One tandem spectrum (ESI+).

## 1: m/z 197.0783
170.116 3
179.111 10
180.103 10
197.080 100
Ion formula probably C10H13O4+. This scan alone may not settle the call. Eluted at 3.3 min.

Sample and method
MS platform: maXis
Study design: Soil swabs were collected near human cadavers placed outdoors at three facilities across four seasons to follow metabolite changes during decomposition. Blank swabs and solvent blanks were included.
Run type: blank
Method: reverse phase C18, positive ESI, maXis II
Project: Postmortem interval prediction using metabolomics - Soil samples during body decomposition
